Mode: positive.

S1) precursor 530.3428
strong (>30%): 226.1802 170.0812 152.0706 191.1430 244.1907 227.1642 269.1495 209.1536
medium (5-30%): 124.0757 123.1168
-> Small ions: 152.0706 C8H10NO2+, 123.1168 C9H15+. Retention 3.8 min.

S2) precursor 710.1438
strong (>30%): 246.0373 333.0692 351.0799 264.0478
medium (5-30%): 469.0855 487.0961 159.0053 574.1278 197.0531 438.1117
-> Likely apo-Enterobactin, O=C(NC(COC(=O)C(COC(=O)C(CO)NC(=O)c1cccc(O)c1O)NC(=O)c1cccc(O)c1O)C(=O)O)c1cccc(O)c1O (C30H29N3O16, [M+Na]+). Confidence 0.73. Retention 3.8 min.
Assigned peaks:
- m/z 159.0053 C7H4NaO3+
- m/z 197.0531 C6H10N2NaO4+
- m/z 246.0373 C10H9NNaO5+
- m/z 264.0478 C10H11NNaO6+
Candidates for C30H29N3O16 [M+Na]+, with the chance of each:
- apo-Enterobactin, O=C(NC(COC(=O)C(COC(=O)C(CO)NC(=O)c1cccc(O)c1O)NC(=O)c1cccc(O)c1O)C(=O)O)c1cccc(O)c1O 73%
- O=C(NC(CO)C(=O)OCC(NC(=O)c1cccc(O)c1O)C(=O)OC(=O)C(CO)NC(=O)c1cccc(O)c1O)c1cccc(O)c1O 6%
- O=C(NC(CO)C(=O)N(C(=O)c1cccc(O)c1O)C(CO)C(=O)N(C(=O)c1cccc(O)c1O)C(CO)C(=O)O)c1cccc(O)c1O 3%
- something else 18%

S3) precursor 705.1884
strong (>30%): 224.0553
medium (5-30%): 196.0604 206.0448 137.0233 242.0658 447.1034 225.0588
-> Tentatively apo-Enterobactin, O=C(NC(COC(=O)C(COC(=O)C(CO)NC(=O)c1cccc(O)c1O)NC(=O)c1cccc(O)c1O)C(=O)O)c1cccc(O)c1O (C30H29N3O16, [M+NH4]+). Confidence 0.50. Retention 3.8 min.
Assigned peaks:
- m/z 137.0233 C7H5O3+
- m/z 196.0604 C9H10NO4+
- m/z 206.0448 C10H8NO4+
- m/z 224.0553 C10H10NO5+
- m/z 242.0658 C10H12NO6+
- m/z 447.1034 C20H19N2O10+
Candidates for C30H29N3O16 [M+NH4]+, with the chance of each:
- apo-Enterobactin, O=C(NC(COC(=O)C(COC(=O)C(CO)NC(=O)c1cccc(O)c1O)NC(=O)c1cccc(O)c1O)C(=O)O)c1cccc(O)c1O 50%
- O=C(NC(CO)C(=O)OCC(NC(=O)c1cccc(O)c1O)C(=O)OC(=O)C(CO)NC(=O)c1cccc(O)c1O)c1cccc(O)c1O 4%
- something else 46%

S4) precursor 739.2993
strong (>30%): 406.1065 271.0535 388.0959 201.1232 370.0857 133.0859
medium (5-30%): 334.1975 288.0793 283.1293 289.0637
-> Unknown. Retention 3.8 min.

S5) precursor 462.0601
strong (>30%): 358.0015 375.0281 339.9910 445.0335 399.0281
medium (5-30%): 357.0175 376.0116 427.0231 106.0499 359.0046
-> Best ion formula, uncertain: C20H20N3O4S3+. Confidence 0.81. Retention 3.8 min.
Assigned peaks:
- m/z 106.0499 C3H8NO3+
- m/z 339.9910 C17H10NOS3+
- m/z 357.0175 C17H13N2OS3+
- m/z 358.0015 C17H12NO2S3+
- m/z 375.0281 C17H15N2O2S3+ (loss of C3H5NO2)
- m/z 376.0116 C17H14NO3S3+ (loss of C3H6N2O)
- m/z 399.0281 C19H15N2O2S3+ (loss of CH5NO2)
- m/z 427.0231 C20H15N2O3S3+ (loss of H2O + NH3)
- m/z 445.0335 C20H17N2O4S3+ (loss of NH3)

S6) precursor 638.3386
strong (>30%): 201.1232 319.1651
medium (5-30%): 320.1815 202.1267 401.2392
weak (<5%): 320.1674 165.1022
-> Best ion formula, uncertain: C28H49N5NaO10+. Another ion of the same compound would help confirm this. Confidence 0.50. Retention 3.8 min.
Assigned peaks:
- m/z 165.1022 C9H13N2O+
- m/z 319.1651 C17H23N2O4+

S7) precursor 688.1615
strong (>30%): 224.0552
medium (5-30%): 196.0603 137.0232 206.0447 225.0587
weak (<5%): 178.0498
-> Likely apo-Enterobactin, O=C(NC(COC(=O)C(COC(=O)C(CO)NC(=O)c1cccc(O)c1O)NC(=O)c1cccc(O)c1O)C(=O)O)c1cccc(O)c1O (C30H29N3O16, [M+H]+). Confidence 0.72. Retention 3.8 min.
Assigned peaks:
- m/z 137.0232 C7H5O3+ (piece *C(=O)c1cccc(O)c1O)
- m/z 178.0498 C9H8NO3+
- m/z 196.0603 C9H10NO4+ (piece *C(CO)NC(=O)c1cccc(O)c1O)
- m/z 206.0447 C10H8NO4+
- m/z 224.0552 C10H10NO5+
Candidates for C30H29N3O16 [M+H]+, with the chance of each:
- apo-Enterobactin, O=C(NC(COC(=O)C(COC(=O)C(CO)NC(=O)c1cccc(O)c1O)NC(=O)c1cccc(O)c1O)C(=O)O)c1cccc(O)c1O 72%
- O=C(NC(CO)C(=O)N(C(=O)c1cccc(O)c1O)C(CO)C(=O)N(C(=O)c1cccc(O)c1O)C(CO)C(=O)O)c1cccc(O)c1O 6%
- O=C(NC(CO)C(=O)OCC(NC(=O)c1cccc(O)c1O)C(=O)OC(=O)C(CO)NC(=O)c1cccc(O)c1O)c1cccc(O)c1O 5%
- something else 17%

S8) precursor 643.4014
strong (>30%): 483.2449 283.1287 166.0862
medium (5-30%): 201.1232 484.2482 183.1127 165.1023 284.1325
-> No annotation. Retention 3.8 min.

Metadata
Source: Streptomyces sp.
MS platform: Q Exactive
Run details: material: culture extract; time: 14 days; extract: methanol; method: C18 reversed phase, positive mode DDA, Q Exactive; medium: ISP-2 agar
Title: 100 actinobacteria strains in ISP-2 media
